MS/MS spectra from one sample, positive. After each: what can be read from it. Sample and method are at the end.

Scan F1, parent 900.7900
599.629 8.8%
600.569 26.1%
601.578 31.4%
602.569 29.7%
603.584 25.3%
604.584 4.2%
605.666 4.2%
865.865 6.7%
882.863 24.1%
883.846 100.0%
Ion formula probably C57H104NO6+. The selected precursor is its M+2 isotope peak. RT 1642 s.

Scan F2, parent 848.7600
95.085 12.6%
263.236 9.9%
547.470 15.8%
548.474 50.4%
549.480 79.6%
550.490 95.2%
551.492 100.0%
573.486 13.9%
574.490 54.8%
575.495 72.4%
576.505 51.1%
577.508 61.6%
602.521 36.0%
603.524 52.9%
Ion formula C53H100NO6+; adduct and structure open. The selected precursor is its M+2 isotope peak. RT 1636 s.

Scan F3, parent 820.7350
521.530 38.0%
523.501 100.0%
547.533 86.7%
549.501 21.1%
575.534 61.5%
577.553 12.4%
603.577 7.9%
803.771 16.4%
Ion formula C51H98NO6+; adduct and structure open. A better scan would help confirm this. RT 1638 s.

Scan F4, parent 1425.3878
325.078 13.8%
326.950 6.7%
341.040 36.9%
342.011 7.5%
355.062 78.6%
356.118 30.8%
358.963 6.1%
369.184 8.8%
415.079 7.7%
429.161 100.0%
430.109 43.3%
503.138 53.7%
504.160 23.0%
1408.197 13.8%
Reads as siloxane background ion. A better scan would help confirm this. Estimated probability 0.93. RT 1604 s.

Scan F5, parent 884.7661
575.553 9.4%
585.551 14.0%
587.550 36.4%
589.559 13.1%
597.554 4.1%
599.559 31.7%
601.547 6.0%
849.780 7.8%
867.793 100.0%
Ion formula probably C56H102NO6+. Much of the strong signal is not assigned to this ion. RT 1628 s.

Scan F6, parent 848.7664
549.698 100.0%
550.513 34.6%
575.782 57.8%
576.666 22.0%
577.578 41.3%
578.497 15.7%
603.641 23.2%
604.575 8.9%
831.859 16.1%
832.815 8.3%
Ion formula C53H102NO6+; adduct and structure open. A better scan would help confirm this. RT 1660 s.

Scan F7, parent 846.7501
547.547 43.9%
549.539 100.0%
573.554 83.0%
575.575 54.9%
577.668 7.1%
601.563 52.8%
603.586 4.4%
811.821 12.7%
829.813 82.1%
Ion formula C53H100NO6+; adduct and structure open. A better scan would help confirm this. Much of the strong signal is not assigned to this ion. RT 1640 s.

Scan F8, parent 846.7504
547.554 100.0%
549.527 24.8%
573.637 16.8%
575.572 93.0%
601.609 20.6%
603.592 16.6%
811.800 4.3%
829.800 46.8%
Ion formula probably C53H100NO6+. A better scan would help confirm this. RT 1632 s.

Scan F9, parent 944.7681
269.304 3.1%
311.290 3.4%
337.330 12.1%
597.610 7.8%
599.558 100.0% = C37H75O5+
601.538 4.7% = C36H73O6+
621.630 3.4%
623.553 91.0% = C46H71+
625.525 6.5%
645.555 3.5%
647.558 29.6% = C41H75O5+
649.585 4.0%
909.763 6.8%
927.794 81.6%
C61H102NO6+; most likely C61H98O6 as [M+NH4]+. No structure assigned. A better scan would help confirm this. Estimated probability 0.79. RT 1593 s.

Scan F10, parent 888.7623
95.085 8.8% = C7H11+
97.101 4.9% = C7H13+
109.101 5.2% = C8H13+
121.101 6.2% = C9H13+
184.073 8.1%
236.237 7.0% = C16H30N+
239.237 6.3% = C16H31O+
265.251 7.3% = C18H33O+
313.273 9.4% = C19H37O3+
339.288 5.6% = C21H39O3+
561.484 4.7% = C36H65O4+
577.517 100.0% = C37H69O4+
583.462 5.4%
645.482 5.7%
Ion formula probably C55H102NO7+. RT 1614 s.

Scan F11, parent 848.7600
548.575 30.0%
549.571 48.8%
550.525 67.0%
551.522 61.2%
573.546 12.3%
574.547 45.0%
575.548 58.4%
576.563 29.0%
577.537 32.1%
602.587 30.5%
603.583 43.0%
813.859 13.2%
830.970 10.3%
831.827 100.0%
Ion formula probably C53H100NO6+. The selected precursor is its M+2 isotope peak. RT 1636 s.

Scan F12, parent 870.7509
571.622 4.7%
573.511 53.3% = C37H67NO3+•
575.504 6.2% = C37H67O4+
599.531 42.2%
835.749 6.5%
853.750 100.0% = C55H99NO5+•
Ion formula probably C55H100NO6+. Estimated probability 0.82. RT 1609 s.

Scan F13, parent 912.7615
95.085 7.9% = C7H11+
109.101 5.7% = C8H13+
121.100 5.1% = C9H13+
135.116 4.8% = C10H15+
184.073 11.8% = C9H12O4+•
263.236 4.8% = C18H31O+
265.252 8.1% = C18H33O+
339.289 3.4%
601.518 100.0% = C39H69O4+
Ion formula probably C57H102NO7+. RT 1583 s.

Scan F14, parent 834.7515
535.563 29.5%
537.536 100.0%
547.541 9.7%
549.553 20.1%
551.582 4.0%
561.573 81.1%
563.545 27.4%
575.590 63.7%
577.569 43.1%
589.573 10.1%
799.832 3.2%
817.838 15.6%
Ion formula probably C52H100NO6+. A better scan would help confirm this. RT 1655 s.

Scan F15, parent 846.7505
261.267 6.1%
313.299 5.2%
545.489 3.4%
547.509 15.5%
549.546 37.8%
551.525 96.7%
573.520 100.0% = C38H69O3+
575.526 24.6%
577.563 14.0%
601.536 8.3% = C36H73O6+
603.583 5.7%
811.770 24.6%
829.167 5.9%
829.801 71.9%
Ion formula probably C53H100NO6+. Likely class: Glycerolipids. A better scan would help confirm this. Estimated probability 0.89. RT 1649 s.

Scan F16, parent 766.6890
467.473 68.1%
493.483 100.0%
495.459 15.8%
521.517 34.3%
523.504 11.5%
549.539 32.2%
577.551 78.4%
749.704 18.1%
Ion formula probably C47H92NO6+. RT 1598 s.

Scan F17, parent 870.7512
287.241 5.5%
549.525 100.0% = C39H67N+•
571.496 11.4% = C37H65NO3+•
573.517 6.4%
575.530 16.9%
577.526 18.4%
597.509 21.9% = C36H69O6+
599.535 9.7%
603.569 4.9% = C40H75O3+
625.570 7.5%
835.772 6.2%
853.759 96.7%
Ion formula probably C55H100NO6+. Estimated probability 0.81. RT 1629 s.

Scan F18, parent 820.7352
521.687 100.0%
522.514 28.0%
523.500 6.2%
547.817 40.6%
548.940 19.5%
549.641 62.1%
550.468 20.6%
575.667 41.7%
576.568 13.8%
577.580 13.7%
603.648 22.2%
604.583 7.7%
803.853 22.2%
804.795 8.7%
Ion formula C51H98NO6+; adduct and structure open. A better scan would help confirm this. RT 1630 s.

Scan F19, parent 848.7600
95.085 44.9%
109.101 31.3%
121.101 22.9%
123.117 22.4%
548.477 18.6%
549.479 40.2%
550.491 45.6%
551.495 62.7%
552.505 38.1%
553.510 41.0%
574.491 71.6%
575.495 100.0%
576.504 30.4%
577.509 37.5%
Ion formula C53H100NO6+; adduct and structure open. The selected precursor is its M+2 isotope peak. RT 1644 s.

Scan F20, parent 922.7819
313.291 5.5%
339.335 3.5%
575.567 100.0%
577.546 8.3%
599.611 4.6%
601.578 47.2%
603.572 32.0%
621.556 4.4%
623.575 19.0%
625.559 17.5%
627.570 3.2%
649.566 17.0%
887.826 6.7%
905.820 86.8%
Ion formula probably C59H104NO6+. RT 1641 s.

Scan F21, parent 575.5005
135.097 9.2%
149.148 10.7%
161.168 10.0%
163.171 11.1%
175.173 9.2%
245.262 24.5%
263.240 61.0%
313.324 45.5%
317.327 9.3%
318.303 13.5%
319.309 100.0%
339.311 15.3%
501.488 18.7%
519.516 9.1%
Ion formula C37H67O4+; adduct and structure open. A better scan would help confirm this. RT 1644 s.

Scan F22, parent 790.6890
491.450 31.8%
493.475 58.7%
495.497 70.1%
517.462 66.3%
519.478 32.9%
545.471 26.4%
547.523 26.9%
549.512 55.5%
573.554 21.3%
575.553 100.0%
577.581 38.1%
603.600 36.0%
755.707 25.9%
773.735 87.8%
Ion formula probably C49H92NO6+. A better scan would help confirm this. RT 1584 s.

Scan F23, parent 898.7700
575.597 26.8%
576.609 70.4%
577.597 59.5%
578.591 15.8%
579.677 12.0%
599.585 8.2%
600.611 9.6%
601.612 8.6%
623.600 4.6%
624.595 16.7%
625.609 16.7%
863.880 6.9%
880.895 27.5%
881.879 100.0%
Ion formula probably C57H102NO6+. The selected precursor is its M+2 isotope peak. RT 1634 s.

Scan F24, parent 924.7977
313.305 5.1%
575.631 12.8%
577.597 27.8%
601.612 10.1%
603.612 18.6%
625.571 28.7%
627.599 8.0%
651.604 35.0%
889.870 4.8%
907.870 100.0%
Ion formula C59H106NO6+; adduct and structure open. A better scan would help confirm this. RT 1655 s.

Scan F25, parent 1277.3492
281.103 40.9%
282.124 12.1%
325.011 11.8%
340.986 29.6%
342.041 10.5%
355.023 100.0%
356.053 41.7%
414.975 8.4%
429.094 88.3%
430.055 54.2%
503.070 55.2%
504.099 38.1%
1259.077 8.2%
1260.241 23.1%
Reads as siloxane background ion. A better scan would help confirm this. Estimated probability 0.93. RT 1570 s.

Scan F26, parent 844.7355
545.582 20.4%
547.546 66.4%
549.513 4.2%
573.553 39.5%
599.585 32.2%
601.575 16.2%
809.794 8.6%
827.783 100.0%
Ion formula probably C53H98NO6+. RT 1606 s.

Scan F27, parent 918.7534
317.234 13.6% = C20H31NO2+•
337.323 7.3%
573.498 7.0%
597.542 68.4% = C37H73O5+
599.512 61.9%
601.551 4.2%
619.561 16.2%
621.538 27.3%
623.523 28.5% = C38H71O6+
635.537 5.0% = C43H71O3+
637.514 4.5%
883.778 6.9%
901.791 100.0%
918.748 75.5% = C59H100NO6+ (precursor)
Ion formula probably C59H100NO6+. Estimated probability 0.81. RT 1583 s.

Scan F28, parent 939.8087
95.085 68.0% = C7H11+
109.100 46.5% = C8H13+
121.101 28.4% = C9H13+
123.116 32.0% = C9H15+
126.050 25.4%
135.116 29.3% = C10H15+
189.080 27.5%
291.230 100.0% = C19H31O2+
319.870 31.7%
465.970 25.9%
644.537 31.9% = C41H72O5+•
718.546 24.8%
736.524 31.6%
887.938 29.9%
Ion formula probably C59H107N2O6+. Another ion of the same compound would help confirm this. Estimated probability 0.74. RT 1658 s.

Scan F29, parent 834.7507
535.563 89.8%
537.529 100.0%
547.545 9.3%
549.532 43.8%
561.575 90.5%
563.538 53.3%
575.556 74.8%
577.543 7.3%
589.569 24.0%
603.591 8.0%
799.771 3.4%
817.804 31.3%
Ion formula C52H100NO6+; adduct and structure open. A better scan would help confirm this. RT 1646 s.

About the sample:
Organism or sample type: Homo sapiens
Instrument: LTQ Velos ETD
Preparation in this study: Plasma extracted with MPLEx (chloroform/methanol 2:1); lipids analysed by UPLC CSH column, ESI positive mode, Velos-ETD Orbitrap with HCD/CID fragmentation.
Material: blood plasma
Method: LC-MS/MS lipidomics, positive mode
Project: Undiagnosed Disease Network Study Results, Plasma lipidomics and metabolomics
